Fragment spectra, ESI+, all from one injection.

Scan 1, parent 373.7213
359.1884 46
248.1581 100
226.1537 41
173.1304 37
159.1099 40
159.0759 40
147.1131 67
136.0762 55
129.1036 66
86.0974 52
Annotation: By mass alone: 159.0759 C6H11N2O3+, 136.0762 C8H10NO+, 86.0974 C5H12N+. Formula: undetermined. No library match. Observed at 2.7 min.

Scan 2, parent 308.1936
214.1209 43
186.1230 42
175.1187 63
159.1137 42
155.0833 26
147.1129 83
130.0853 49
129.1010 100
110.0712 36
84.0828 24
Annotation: Formula: undetermined. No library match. Observed at 2.7 min.

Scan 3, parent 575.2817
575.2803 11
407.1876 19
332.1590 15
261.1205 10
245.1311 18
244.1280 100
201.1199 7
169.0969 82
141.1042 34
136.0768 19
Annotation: Ion C27H39N6O8+, likely [M+H]+ of C27H38N6O8; structure open. Estimated probability 0.90. Observed at 2.8 min.

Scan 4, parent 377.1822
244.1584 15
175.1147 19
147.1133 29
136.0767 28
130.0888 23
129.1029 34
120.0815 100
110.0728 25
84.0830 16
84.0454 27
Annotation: By mass alone: 136.0767 C8H10NO+, 84.0454 C4H6NO+. Formula: undetermined. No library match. Observed at 2.9 min.

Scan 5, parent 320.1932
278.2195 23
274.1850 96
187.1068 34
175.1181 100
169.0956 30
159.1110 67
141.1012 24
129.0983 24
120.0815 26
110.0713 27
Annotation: Formula: undetermined. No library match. Observed at 2.9 min.

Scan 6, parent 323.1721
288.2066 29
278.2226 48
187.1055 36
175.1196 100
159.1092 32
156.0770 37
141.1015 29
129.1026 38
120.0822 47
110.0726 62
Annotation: Formula: undetermined. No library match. Observed at 2.9 min.

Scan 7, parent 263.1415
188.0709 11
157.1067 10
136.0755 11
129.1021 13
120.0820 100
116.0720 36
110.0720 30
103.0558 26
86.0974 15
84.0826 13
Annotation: By mass alone: 86.0974 C5H12N+. Formula: undetermined. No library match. Observed at 2.9 min.

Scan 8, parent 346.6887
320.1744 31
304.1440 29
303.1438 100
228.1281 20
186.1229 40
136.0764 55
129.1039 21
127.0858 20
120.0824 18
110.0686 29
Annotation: By mass alone: 136.0764 C8H10NO+. Formula: undetermined. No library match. Observed at 2.9 min.

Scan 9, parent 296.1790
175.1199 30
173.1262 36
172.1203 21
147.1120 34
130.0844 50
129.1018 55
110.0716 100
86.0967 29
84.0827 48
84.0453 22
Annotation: By mass alone: 147.1120 C6H15N2O2+, 86.0967 C5H12N+, 84.0453 C4H6NO+. Formula: undetermined. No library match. Observed at 2.9 min.

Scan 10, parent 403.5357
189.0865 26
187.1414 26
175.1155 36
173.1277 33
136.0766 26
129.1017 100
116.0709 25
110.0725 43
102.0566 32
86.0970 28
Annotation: By mass alone: 136.0766 C8H10NO+, 116.0709 C5H10NO2+, 86.0970 C5H12N+. Formula: undetermined. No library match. Observed at 2.9 min.

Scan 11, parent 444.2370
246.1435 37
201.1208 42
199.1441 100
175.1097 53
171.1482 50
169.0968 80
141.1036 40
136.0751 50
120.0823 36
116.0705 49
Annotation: By mass alone: 116.0705 C5H10NO2+. Formula: undetermined. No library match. Observed at 2.9 min.

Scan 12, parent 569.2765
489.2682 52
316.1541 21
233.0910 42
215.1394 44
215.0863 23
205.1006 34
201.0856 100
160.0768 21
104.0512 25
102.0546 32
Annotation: By mass alone: 102.0546 C4H8NO2+. Formula: undetermined. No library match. Observed at 3.0 min.

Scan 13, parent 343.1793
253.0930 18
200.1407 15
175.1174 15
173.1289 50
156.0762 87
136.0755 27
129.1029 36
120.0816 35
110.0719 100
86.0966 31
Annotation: By mass alone: 156.0762 C6H10N3O2+, 86.0966 C5H12N+. Ranked ion formulas (unconfirmed): C15H27N4O3S+, score 0.14. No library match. Observed at 3.0 min.

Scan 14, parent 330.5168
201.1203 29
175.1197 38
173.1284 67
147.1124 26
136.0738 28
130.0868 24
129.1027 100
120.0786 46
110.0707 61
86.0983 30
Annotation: By mass alone: 130.0868 C6H12NO2+, 110.0707 C5H8N3+. Formula: undetermined. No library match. Observed at 3.0 min.

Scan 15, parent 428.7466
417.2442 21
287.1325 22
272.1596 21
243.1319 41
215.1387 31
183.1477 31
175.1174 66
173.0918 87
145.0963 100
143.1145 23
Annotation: By mass alone: 173.0918 C7H13N2O3+, 145.0963 C6H13N2O2+. Formula: undetermined. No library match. Observed at 3.0 min.

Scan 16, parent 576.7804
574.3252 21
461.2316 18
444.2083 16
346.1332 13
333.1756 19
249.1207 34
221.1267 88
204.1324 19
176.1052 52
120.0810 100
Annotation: Formula: undetermined. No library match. Observed at 3.0 min.

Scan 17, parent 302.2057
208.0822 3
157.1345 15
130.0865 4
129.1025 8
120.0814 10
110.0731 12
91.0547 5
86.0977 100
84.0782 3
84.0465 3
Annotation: Best ion formula, uncertain: C14H28N3O4+. A better scan would help confirm this. Observed at 3.0 min.

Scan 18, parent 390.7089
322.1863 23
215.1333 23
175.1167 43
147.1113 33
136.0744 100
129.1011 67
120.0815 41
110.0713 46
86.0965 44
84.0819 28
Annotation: By mass alone: 86.0965 C5H12N+. Formula: undetermined. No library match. Observed at 3.0 min.

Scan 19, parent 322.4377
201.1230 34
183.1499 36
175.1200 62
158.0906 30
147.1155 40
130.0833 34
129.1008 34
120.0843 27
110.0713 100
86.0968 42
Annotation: By mass alone: 86.0968 C5H12N+. Formula: undetermined. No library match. Observed at 3.0 min.

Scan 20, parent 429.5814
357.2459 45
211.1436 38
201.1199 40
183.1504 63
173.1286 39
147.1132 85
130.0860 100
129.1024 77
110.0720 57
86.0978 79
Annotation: Formula: undetermined. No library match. Observed at 3.1 min.

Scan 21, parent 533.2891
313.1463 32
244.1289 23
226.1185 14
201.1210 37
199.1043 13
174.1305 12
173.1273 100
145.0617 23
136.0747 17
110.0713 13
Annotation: Ion C22H41N6O9+, likely [M+H]+ of C22H40N6O9; structure open. Estimated probability 0.71. Observed at 3.1 min.

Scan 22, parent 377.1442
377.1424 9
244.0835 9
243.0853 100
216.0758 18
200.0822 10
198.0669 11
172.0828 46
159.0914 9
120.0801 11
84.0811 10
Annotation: Assigned ions: 243.0853 C11H15O6+, 216.0758 C11H10N3O2+. Tentatively Riboflavin, Cc1cc2nc3c(=O)[nH]c(=O)nc-3n(CC(O)C(O)C(O)CO)c2cc1C (C17H20N4O6, [M+H]+). Likely class: Pteridines and derivatives. Estimated probability 0.58. Observed at 3.2 min.
Chance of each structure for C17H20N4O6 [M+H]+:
- Riboflavin, Cc1cc2nc3c(=O)[nH]c(=O)nc-3n(CC(O)C(O)C(O)CO)c2cc1C 0.58
- Cc1ccc2c(nc3c(=O)[nH]c(=O)nc-3n2CC(O)C(O)C(O)CO)c1C 0.06
- something else 0.36

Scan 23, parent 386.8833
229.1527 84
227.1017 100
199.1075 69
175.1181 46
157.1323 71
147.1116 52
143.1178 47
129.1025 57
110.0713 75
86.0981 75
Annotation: Formula: undetermined. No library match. Observed at 3.2 min.

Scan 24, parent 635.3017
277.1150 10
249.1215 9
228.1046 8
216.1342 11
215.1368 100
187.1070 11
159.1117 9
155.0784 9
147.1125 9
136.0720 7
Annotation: By mass alone: 147.1125 C6H15N2O2+. Formula: undetermined. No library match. Observed at 3.2 min.

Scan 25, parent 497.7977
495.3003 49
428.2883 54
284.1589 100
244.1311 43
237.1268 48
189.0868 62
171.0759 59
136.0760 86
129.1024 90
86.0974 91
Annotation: By mass alone: 171.0759 C7H11N2O3+, 136.0760 C8H10NO+, 86.0974 C5H12N+. Formula: undetermined. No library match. Observed at 3.2 min.

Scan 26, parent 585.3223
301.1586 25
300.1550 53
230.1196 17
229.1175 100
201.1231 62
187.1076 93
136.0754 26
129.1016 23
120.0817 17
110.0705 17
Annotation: By mass alone: 110.0705 C5H8N3+. Formula: undetermined. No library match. Observed at 3.3 min.

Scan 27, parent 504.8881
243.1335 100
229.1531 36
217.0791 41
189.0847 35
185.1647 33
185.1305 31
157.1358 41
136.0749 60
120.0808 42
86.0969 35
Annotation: By mass alone: 86.0969 C5H12N+. Formula: undetermined. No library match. Observed at 3.3 min.

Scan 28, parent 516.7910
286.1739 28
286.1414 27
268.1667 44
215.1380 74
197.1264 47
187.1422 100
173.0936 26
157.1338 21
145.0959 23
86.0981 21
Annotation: By mass alone: 157.1338 C8H17N2O+. Formula: undetermined. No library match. Observed at 3.3 min.

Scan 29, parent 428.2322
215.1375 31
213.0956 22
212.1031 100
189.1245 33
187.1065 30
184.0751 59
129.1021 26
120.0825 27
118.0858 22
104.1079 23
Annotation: By mass alone: 118.0858 C5H12NO2+, 104.1079 C5H14NO+. Formula: undetermined. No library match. Observed at 3.3 min.

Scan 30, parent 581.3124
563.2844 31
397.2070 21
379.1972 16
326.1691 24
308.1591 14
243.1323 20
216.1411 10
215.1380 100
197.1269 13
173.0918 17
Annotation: By mass alone: 173.0918 C7H13N2O3+. Formula: undetermined. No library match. Observed at 3.5 min.

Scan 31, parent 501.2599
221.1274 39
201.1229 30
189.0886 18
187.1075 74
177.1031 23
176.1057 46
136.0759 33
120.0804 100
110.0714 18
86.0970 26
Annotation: By mass alone: 136.0759 C8H10NO+, 86.0970 C5H12N+. Formula: undetermined. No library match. Observed at 3.5 min.

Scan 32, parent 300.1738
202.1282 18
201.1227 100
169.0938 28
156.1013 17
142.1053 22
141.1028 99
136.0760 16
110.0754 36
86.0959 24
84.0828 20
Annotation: By mass alone: 141.1028 C7H13N2O+, 136.0760 C8H10NO+, 86.0959 C5H12N+. Formula: undetermined. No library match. Observed at 3.6 min.

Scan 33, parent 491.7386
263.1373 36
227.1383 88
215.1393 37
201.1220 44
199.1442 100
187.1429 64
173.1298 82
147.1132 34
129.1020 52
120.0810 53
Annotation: Formula: undetermined. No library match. Observed at 3.6 min.

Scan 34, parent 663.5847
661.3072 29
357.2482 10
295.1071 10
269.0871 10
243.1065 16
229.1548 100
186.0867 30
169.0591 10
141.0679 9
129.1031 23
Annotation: Formula: undetermined. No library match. Observed at 3.6 min.

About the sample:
Sample origin: Mus musculus
MS platform: maXis
Material: caecum
Treatment: gavage of Glycocholic acid
Method: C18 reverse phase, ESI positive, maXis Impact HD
Health: healthy
Extract: methanol-water (7:3)
Background: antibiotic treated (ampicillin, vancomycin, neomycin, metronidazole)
Title: Antibiotic Mice All Tissue
Repository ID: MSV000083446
